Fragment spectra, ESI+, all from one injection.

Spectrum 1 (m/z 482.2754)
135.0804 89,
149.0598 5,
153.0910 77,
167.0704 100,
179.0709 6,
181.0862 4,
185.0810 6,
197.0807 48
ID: Ranked ion formulas (unconfirmed): C25H40NO8+ (score 0.87, explains 89%). Assuming C25H40NO8+: peaks explained: 167.0704 C9H11O3+, 135.0804 C9H11O+. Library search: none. tR 7.3 min.

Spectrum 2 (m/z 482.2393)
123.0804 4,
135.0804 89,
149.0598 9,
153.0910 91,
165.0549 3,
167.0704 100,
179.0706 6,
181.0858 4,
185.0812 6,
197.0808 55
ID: Ion formula probably C24H36NO9+. Another ion of the same compound would help confirm this. tR 7.3 min.

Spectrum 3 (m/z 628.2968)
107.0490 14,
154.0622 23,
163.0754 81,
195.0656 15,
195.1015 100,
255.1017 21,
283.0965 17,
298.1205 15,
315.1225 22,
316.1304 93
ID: Ranked ion formulas (unconfirmed): C30H46NO13+ (score 0.82, explains 93%). If right, neutral C30H42O13, [M+NH4]+. Assuming C30H46NO13+: main product ions: 315.1225 C18H19O5+, 195.1015 C11H15O3+, 163.0754 C10H11O2+. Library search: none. tR 7.4 min.

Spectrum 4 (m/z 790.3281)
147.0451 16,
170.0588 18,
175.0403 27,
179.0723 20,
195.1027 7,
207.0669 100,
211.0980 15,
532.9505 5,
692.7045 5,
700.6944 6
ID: Ion formula probably C39H52NO16+. tR 7.4 min.

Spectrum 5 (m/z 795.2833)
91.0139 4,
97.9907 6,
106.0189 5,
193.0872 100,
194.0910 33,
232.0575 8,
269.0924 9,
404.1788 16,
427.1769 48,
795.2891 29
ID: Ion formula probably C39H48NaO16+. Another ion of the same compound would help confirm this. tR 7.4 min.

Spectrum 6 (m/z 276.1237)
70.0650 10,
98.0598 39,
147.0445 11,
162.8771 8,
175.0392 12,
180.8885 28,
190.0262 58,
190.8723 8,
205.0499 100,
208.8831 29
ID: Fragments: 205.0499 C11H9O4+, 98.0598 C5H8NO+. [M+H]+ of C15H17NO4; a weak lead is COc1cc2c(cc1C=CC(=O)N1CCCC1)OCO2 or something close to it. tR 7.5 min.
Chance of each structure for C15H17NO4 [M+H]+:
- COc1cc2c(cc1C=CC(=O)N1CCCC1)OCO2: 0.20
- COc1cc(C=CC(=O)N2CCCC2)cc2c1OCO2: 0.05
- other: 0.75

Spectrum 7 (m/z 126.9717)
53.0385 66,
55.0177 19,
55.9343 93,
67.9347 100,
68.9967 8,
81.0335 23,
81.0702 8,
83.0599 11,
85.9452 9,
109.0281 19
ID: Probably not a sample metabolite as such: iron adduct ion, FeC3H5NO+. tR 7.5 min.

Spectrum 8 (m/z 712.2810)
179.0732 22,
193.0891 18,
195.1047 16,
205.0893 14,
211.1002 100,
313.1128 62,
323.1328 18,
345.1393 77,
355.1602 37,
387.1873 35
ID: Main product ions: 355.1602 C14H27O10+, 345.1393 C12H25O11+, 313.1128 C11H21O10+. Ion formula probably C33H46NO16+. tR 7.6 min.

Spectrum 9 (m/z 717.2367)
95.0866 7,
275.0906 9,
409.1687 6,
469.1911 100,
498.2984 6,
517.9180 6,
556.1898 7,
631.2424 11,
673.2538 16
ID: Peaks explained: 469.1911 C19H33O13+, 275.0906 C15H15O5+. Ion formula probably C33H42NaO16+. tR 7.6 min.

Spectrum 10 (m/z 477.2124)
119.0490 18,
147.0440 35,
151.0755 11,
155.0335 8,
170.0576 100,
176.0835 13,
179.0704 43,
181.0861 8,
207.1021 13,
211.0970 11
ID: Peaks explained: 179.0704 C10H11O3+, 147.0440 C9H7O2+, 119.0490 C8H7O+. Ion formula probably C25H33O9+. tR 7.6 min.
Chance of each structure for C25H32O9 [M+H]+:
- CCC(C)CC(=O)OC1OC=C(CO)C2CC(OC(=O)C=Cc3ccc(O)cc3)C(O)(CO)C12: 0.21
- CCC(C)CC(=O)OC1OC=C(CO)C2CC(O)C(O)(COC(=O)C=Cc3ccc(O)cc3)C12: 0.16
- other: 0.63

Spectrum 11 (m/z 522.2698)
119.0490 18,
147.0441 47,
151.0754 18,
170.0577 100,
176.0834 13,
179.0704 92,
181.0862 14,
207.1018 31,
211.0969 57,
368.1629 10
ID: Small ions: 151.0754 C9H11O2+. No confident formula. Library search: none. tR 7.6 min.

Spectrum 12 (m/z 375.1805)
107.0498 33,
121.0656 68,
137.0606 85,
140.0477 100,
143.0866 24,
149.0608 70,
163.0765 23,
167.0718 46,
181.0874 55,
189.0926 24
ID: Fragments: 121.0656 C8H9O+, 107.0498 C7H7O+. The ion is C21H27O6+. tR 7.6 min.

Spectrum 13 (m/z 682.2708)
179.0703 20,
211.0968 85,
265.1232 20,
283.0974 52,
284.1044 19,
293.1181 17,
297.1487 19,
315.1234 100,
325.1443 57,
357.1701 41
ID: Main product ions: 357.1701 C21H25O5+, 315.1234 C18H19O5+, 211.0968 C11H15O4+, 179.0703 C10H11O3+. Ion formula probably C32H44NO15+. tR 7.6 min.

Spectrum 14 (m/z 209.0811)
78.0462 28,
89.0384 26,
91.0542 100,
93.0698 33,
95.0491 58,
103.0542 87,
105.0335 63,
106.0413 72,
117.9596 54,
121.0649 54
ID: Main product ions: 121.0649 C8H9O+, 105.0335 C7H5O+, 103.0542 C8H7+, 95.0491 C6H7O+, 93.0698 C7H9+, 91.0542 C7H7+. C11H13O4+; most likely C11H12O4 as [M+H]+. No structure assigned. tR 7.7 min.

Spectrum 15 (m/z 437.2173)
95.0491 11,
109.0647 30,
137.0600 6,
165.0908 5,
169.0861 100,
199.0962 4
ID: Assigned ions: 169.0861 C9H13O3+, 109.0647 C7H9O+. Ion formula probably C23H33O8+. tR 7.7 min.

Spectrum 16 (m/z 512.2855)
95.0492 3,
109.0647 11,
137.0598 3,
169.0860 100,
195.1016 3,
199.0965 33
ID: Fragment formulas: 199.0965 C10H15O4+, 169.0860 C9H13O3+, 109.0647 C7H9O+. Ion formula probably C26H42NO9+. tR 7.8 min.

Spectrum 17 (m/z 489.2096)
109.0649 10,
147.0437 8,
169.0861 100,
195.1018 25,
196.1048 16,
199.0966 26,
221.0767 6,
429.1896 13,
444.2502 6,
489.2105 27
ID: Fragments: 429.1896 C24H29O7+, 199.0966 C10H15O4+, 195.1018 C11H15O3+, 169.0861 C9H13O3+. Ion formula probably C24H34NaO9+. tR 7.8 min.

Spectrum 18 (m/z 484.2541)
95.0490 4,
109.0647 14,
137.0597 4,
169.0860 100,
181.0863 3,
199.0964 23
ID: Fragments: 199.0964 C10H15O4+, 169.0860 C9H13O3+. Ion formula probably C24H38NO9+. tR 7.8 min.

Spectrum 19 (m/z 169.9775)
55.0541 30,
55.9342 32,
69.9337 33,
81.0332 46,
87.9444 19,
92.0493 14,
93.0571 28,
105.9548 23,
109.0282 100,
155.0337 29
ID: Likely inorganic or metal-containing ion. This scan alone may not settle the call. tR 7.9 min.

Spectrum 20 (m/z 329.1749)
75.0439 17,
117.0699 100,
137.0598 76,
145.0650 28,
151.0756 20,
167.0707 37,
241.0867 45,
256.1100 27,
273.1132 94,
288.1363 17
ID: Peaks explained: 241.0867 C15H13O3+, 137.0598 C8H9O2+, 117.0699 C9H9+. C20H25O4+; most likely C20H24O4 as [M+H]+. No structure assigned. tR 7.9 min.

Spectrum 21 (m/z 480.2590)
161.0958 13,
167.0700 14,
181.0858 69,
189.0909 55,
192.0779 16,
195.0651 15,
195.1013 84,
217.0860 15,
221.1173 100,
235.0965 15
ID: Main product ions: 221.1173 C13H17O3+, 217.0860 C13H13O3+, 195.1013 C11H15O3+, 195.0651 C10H11O4+, 189.0909 C12H13O2+, 181.0858 C10H13O3+. Ion formula probably C25H38NO8+. tR 7.9 min.

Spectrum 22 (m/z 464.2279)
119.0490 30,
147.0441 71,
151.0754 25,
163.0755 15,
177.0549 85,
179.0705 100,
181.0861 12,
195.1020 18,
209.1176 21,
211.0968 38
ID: Peaks explained: 211.0968 C11H15O4+, 179.0705 C10H11O3+, 177.0549 C10H9O3+, 147.0441 C9H7O2+. Ion formula probably C24H34NO8+. tR 8.0 min.

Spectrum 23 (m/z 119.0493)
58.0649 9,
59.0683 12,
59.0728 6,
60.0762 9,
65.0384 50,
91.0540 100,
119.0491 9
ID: Mass differences fit CO to 91.0540. Assigned ions: 91.0540 C7H7+, 65.0384 C5H5+. The ion is C8H7O+. tR 8.2 min.
Chance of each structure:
- Phenylacetic acid, O=C(O)Cc1ccccc1 as [M+H-H2O]+: 0.30
- Benzofuran, c1ccc2occc2c1 as [M+H]+: 0.14
- other: 0.56

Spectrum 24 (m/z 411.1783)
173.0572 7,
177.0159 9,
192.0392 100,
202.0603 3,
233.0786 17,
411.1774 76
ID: Fragments: 233.0786 C11H14NaO4+, 177.0159 C7H6NaO4+. Ion formula probably C22H28NaO6+. tR 8.2 min.

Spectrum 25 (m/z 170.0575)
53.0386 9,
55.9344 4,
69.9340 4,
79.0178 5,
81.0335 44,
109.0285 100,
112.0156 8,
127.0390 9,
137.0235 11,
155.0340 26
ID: Small ions: 155.0340 C7H7O4+, 109.0285 C6H5O2+, 81.0335 C5H5O+. Ranked ion formulas (unconfirmed): C4H13NO4P+ (score 0.19, explains 78%). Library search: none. tR 8.3 min.

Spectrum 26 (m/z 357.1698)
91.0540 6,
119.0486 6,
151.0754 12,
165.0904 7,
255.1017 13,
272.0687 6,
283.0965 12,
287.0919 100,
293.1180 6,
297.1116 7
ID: Assigned ions: 287.0919 C16H15O5+, 283.0965 C17H15O4+, 255.1017 C16H15O3+, 151.0754 C9H11O2+. C21H25O5+; most likely C21H24O5 as [M+H]+. No structure assigned. tR 8.3 min.

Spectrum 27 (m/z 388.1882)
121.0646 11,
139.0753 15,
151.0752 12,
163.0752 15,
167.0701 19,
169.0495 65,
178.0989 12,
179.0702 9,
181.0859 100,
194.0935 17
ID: Small ions: 169.0495 C8H9O4+, 167.0701 C9H11O3+, 139.0753 C8H11O2+. Ranked ion formulas (unconfirmed): C18H31NO6P+ (score 0.17, explains 100%). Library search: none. tR 8.3 min.

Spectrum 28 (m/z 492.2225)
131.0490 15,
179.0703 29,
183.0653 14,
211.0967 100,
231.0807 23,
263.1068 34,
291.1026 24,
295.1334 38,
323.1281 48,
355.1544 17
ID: No confident formula. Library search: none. tR 8.3 min.

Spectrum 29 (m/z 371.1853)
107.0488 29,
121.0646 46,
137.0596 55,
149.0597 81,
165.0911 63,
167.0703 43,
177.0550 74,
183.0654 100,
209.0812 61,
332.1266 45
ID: Peaks explained: 183.0654 C9H11O4+, 149.0597 C9H9O2+. Ion formula probably C22H27O5+. tR 8.3 min.

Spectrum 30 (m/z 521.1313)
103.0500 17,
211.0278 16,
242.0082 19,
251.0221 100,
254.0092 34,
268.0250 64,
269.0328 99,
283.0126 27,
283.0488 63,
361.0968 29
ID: Small ions: 103.0500 C3H7N2O2+. No confident formula. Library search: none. tR 8.3 min.

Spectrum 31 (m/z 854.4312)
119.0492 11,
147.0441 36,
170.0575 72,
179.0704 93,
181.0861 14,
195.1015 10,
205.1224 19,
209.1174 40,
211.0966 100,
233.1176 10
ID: C46H64NO14+; most likely C23H30O7 as [2M+NH4]+. No structure assigned. Another ion of the same compound would help confirm this. tR 8.4 min.

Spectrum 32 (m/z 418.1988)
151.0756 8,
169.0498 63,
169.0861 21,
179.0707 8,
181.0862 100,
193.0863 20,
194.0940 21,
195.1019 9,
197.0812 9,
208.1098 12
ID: Small ions: 169.0861 C9H13O3+, 169.0498 C8H9O4+, 151.0756 C9H11O2+. Ranked ion formulas (unconfirmed): C19H33NO7P+ (score 0.42, explains 100%). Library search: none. tR 8.4 min.

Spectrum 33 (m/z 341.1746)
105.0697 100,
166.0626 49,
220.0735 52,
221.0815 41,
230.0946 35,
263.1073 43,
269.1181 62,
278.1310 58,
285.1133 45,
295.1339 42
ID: Fragment formulas: 263.1073 C18H15O2+, 221.0815 C12H13O4+, 105.0697 C8H9+. Ion formula probably C21H25O4+. tR 8.4 min.

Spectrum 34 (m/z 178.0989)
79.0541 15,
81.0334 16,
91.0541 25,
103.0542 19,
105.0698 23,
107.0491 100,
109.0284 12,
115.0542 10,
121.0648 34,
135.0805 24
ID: Small ions: 121.0648 C8H9O+, 107.0491 C7H7O+, 91.0541 C7H7+. Possible markers: 91.0541 (benzyl or tropylium). Ranked ion formulas (unconfirmed): C7H17NO2P+ (score 0.27, explains 100%). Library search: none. tR 8.4 min.

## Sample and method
Sample origin: Piper
Instrument: Orbitrap ID-X
Preparation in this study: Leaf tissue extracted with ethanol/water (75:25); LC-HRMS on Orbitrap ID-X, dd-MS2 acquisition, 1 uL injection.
Run details: extract: ethanol/water 75:25; material: leaf; method: LC-HRMS Orbitrap ID-X, dd-MS2, 1 uL injection
Title: Piper Plants LC-HRMS Screening
